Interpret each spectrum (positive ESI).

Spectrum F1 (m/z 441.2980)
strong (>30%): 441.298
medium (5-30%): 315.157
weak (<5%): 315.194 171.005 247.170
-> Best ion formula, uncertain: C26H42NaO4+. Class: Benzene and substituted derivatives. Observed at 39.4 min.
Assigned peaks: 441.298 precursor; 315.157 C17H24NaO4+; 247.170 C16H23O2+
Structure candidates for C26H42O4 [M+Na]+, most likely first: Diisononyl phthalate, CC(C)CCCCCCOC(=O)c1ccccc1C(=O)OCCCCCCC(C)C: 30%; not listed: 70%

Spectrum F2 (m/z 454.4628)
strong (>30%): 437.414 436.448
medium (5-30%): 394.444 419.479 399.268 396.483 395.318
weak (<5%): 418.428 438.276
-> Best ion formula, uncertain: C29H60NO2+. A better scan would help confirm this. Observed at 39.7 min.

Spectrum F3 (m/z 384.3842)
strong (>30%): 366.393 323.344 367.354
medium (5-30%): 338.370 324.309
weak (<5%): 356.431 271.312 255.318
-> Ion formula C24H50NO2+; adduct and structure open. A better scan would help confirm this. Much of the strong signal is not assigned to this ion. Observed at 39.7 min.

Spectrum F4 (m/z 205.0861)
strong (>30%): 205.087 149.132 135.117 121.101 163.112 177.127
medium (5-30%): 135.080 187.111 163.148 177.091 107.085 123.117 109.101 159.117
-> Ion formula C12H13O3+; adduct and structure open. Observed at 39.7 min.

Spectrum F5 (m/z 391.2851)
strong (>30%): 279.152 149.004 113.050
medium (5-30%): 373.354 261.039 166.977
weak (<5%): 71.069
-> Best ion formula, uncertain: C24H39O4+. Much of the strong signal is not assigned to this ion. Observed at 39.8 min.

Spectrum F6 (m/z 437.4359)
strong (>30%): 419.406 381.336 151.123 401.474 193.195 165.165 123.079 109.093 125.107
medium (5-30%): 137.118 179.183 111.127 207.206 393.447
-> Ion formula C29H57O2+; adduct and structure open. A better scan would help confirm this. Much of the strong signal is not assigned to this ion. Observed at 39.9 min.

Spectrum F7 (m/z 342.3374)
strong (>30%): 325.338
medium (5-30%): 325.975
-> Best ion formula, uncertain: C21H44NO2+. Much of the strong signal is not assigned to this ion. Observed at 39.9 min.

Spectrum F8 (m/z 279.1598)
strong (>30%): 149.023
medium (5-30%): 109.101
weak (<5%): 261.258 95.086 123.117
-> C16H23O4+; most likely C16H22O4 as [M+H]+. No structure assigned. Observed at 39.9 min.
Assigned peaks: 149.023 C8H5O3+; 123.117 C9H15+; 109.101 C8H13+; 95.086 C7H11+
Structure candidates for C16H22O4 [M+H]+, most likely first: Dibutyl phthalate, CCCCOC(=O)c1ccccc1C(=O)OCCCC: 30%; Diisobutyl phthalate, CC(C)COC(=O)c1ccccc1C(=O)OCC(C)C: 7%; MEHP, CCCCC(CC)COC(=O)c1ccccc1C(=O)O: 5%; not listed: 58%

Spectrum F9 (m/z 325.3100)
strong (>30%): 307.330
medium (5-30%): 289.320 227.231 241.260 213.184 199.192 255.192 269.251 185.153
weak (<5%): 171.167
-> Ion formula C21H41O2+; adduct and structure open. A better scan would help confirm this. Much of the strong signal is not assigned to this ion. Observed at 40.0 min.

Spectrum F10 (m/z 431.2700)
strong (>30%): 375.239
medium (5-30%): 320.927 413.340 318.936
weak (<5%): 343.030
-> Best ion formula, uncertain: C28H35N2O2+. A better scan would help confirm this. Much of the strong signal is not assigned to this ion. Observed at 40.2 min.

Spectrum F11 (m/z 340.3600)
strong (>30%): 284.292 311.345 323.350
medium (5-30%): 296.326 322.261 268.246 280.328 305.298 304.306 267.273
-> Best ion formula, uncertain: C22H46NO+. A better scan would help confirm this. Observed at 40.3 min.

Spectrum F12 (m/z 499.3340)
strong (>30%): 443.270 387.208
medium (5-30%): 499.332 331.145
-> Neutral losses: C4H8 to 443.270. Tentative formulas, best first: C30H47N2O2S+ 0.18. Observed at 40.3 min.

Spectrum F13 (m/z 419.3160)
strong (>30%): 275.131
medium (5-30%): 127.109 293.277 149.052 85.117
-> Ion formula C26H43O4+; adduct and structure open. A better scan would help confirm this. Much of the strong signal is not assigned to this ion. Observed at 40.4 min.

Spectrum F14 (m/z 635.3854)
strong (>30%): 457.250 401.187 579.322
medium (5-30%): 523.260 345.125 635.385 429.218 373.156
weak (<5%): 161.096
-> Neutral losses: C4H8 to 579.322. Tentative formulas, best first: C39H56O5P+ 0.16. Observed at 40.8 min.

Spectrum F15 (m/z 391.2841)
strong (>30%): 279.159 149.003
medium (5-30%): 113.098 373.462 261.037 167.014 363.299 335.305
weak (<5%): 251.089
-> Best ion formula, uncertain: C24H39O4+. A better scan would help confirm this. Much of the strong signal is not assigned to this ion. Observed at 40.9 min.

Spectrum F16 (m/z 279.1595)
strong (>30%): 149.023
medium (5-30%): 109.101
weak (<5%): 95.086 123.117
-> C16H23O4+; most likely C16H22O4 as [M+H]+. No structure assigned. Class: Benzene and substituted derivatives. Observed at 41.0 min.
Assigned peaks: 149.023 C8H5O3+; 123.117 C9H15+; 109.101 C8H13+; 95.086 C7H11+
Structure candidates for C16H22O4 [M+H]+, most likely first: Dibutyl phthalate, CCCCOC(=O)c1ccccc1C(=O)OCCCC: 30%; Diisobutyl phthalate, CC(C)COC(=O)c1ccccc1C(=O)OCC(C)C: 7%; MEHP, CCCCC(CC)COC(=O)c1ccccc1C(=O)O: 5%; not listed: 58%

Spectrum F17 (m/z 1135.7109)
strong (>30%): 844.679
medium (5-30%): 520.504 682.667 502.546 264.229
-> C57H103N2O20+; most likely C57H104N2O21 as [M+H-H2O]+. No structure assigned. A better scan would help confirm this. Observed at 41.0 min.
Assigned peaks: 844.679 C55H90NO5+; 682.667 C43H88NO4+
Structure candidates for C57H104N2O21 [M+H-H2O]+, most likely first: GM3 d18:1/16:0, CCCCCCCCCCCCCC=CC(O)C(COC1OC(CO)C(OC2OC(CO)C(O)C(OC3(C(=O)O)CC(O)C(NC(C)=O)C(C(O)C(O)CO)O3)C2O)C(O)C1O)NC(=O)CCCCCCCCCCCCCCC: 21%; not listed: 79%

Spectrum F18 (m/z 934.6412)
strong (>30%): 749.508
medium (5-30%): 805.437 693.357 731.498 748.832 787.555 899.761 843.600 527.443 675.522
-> Best ion formula, uncertain: C56H88NO10+. A better scan would help confirm this. Observed at 41.1 min.
Assigned peaks: 843.600 C50H83O10+ loss of C6H5N; 787.555 C50H75O7+; 749.508 C42H71NO10+•; 731.498 C42H69NO9+•; 527.443 C35H59O3+

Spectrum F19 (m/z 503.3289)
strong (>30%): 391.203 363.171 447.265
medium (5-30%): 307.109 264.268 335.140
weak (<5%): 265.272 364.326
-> [M+H]+ of C30H47O4P; a weak lead is bis(2,4-ditert-butylphenyl) ethyl phosphate, CCOP(=O)(Oc1ccc(C(C)(C)C)cc1C(C)(C)C)Oc1ccc(C(C)(C)C)cc1C(C)(C)C or something close to it. Class: Organic phosphoric acids and derivatives. Observed at 41.1 min.
Assigned peaks: 447.265 C26H40O4P+ loss of C4H8; 391.203 C22H32O4P+; 363.171 C20H28O4P+; 335.140 C18H24O4P+; 307.109 C16H20O4P+
Structure candidates for C30H47O4P [M+H]+, most likely first: bis(2,4-ditert-butylphenyl) ethyl phosphate, CCOP(=O)(Oc1ccc(C(C)(C)C)cc1C(C)(C)C)Oc1ccc(C(C)(C)C)cc1C(C)(C)C: 47%; not listed: 53%

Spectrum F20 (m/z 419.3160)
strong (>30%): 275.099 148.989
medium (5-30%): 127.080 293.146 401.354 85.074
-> Ion formula C26H43O4+; adduct and structure open. A better scan would help confirm this. Much of the strong signal is not assigned to this ion. Observed at 41.4 min.

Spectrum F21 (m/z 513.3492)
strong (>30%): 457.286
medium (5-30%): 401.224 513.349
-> Best ion formula, uncertain: C32H50O3P+. Observed at 41.4 min.
Assigned peaks: 513.349 precursor; 457.286 C28H42O3P+ loss of C4H8; 401.224 C24H34O3P+
Structure candidates for C32H49O3P [M+H]+, most likely first: CC(C)COp1oc2c(C(C)(C)C)cc(C(C)(C)C)cc2c2cc(C(C)(C)C)cc(C(C)(C)C)c2o1: 12%; CCCCOp1oc2c(C(C)(C)C)cc(C(C)(C)C)cc2c2cc(C(C)(C)C)cc(C(C)(C)C)c2o1 (in silico): 8%; CC(C)COp1oc2c(CC(C)C)cc(CC(C)C)cc2c2cc(CC(C)C)cc(CC(C)C)c2o1: 4%; not listed: 76%

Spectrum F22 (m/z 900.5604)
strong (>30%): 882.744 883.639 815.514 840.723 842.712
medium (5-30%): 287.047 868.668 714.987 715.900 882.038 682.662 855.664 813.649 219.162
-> Best ion formula, uncertain: C47H83NO13P+. This ion alone may not settle the call. Observed at 41.5 min.

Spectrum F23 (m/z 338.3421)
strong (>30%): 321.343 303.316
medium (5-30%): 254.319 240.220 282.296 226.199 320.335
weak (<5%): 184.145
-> Ion formula C22H44NO+; adduct and structure open. A better scan would help confirm this. Observed at 41.5 min.

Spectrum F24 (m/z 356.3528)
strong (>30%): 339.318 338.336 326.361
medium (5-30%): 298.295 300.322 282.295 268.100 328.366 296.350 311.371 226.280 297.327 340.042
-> Ion formula C22H46NO2+; adduct and structure open. Observed at 41.5 min.

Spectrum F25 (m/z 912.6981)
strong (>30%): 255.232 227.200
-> C48H98NO14+; most likely C48H94O14 as [M+NH4]+. No structure assigned. Observed at 41.7 min.
Assigned peaks: 255.232 C16H31O2+; 227.200 C14H27O2+
Structure candidates for C48H94O14 [M+NH4]+, most likely first: CCCCCCCCCCCCCC(=O)OCCOCCOCCOCCOCCOCCOCCOCCOCCOCCOCCOC(=O)CCCCCCCCCCC (in silico): 23%; not listed: 77%

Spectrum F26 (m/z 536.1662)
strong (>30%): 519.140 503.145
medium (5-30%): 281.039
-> Likely siloxane background ion. A better scan would help confirm this. Observed at 41.8 min.

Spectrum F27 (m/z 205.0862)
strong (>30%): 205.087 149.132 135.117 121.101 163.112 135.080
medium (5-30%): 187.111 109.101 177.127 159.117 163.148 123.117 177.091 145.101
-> Ion formula C12H13O3+; adduct and structure open. A better scan would help confirm this. Observed at 41.8 min.

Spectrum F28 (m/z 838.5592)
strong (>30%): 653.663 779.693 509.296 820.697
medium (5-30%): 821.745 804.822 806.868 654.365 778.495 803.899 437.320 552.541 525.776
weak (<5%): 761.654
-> Ion formula C46H81NO10P+; adduct and structure open. A better scan would help confirm this. Much of the strong signal is not assigned to this ion. Observed at 42.0 min.

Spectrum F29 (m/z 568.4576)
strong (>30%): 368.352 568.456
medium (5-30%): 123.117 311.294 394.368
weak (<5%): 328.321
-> C33H62NO6+; most likely C33H61NO6 as [M+H]+. No structure assigned. Observed at 42.1 min.
Assigned peaks: 568.456 precursor; 394.368 C25H48NO2+; 368.352 C23H46NO2+; 328.321 C20H42NO2+; 311.294 C20H39O2+; 123.117 C9H15+
Structure candidates for C33H61NO6 [M+H]+, most likely first: CCCCCCCCCCCCCCCCCC(=O)OCCN1C(C)(C)CC(OC(=O)CCC(=O)O)CC1(C)C (in silico): 21%; not listed: 79%

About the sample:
Species: Homo sapiens
Mass spectrometer: LTQ Orbitrap Velos
Preparation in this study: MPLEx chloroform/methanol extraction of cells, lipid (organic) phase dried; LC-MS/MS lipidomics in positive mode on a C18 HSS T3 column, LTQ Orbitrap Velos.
Material: primary lung fibroblasts
Time: 48 h
Treatment: mock infection (control)
Method: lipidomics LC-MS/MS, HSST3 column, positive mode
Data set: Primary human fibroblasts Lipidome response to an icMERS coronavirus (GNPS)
Tags: omics, lipidomics, MERS-CoV, CoronaMassKB
Accession: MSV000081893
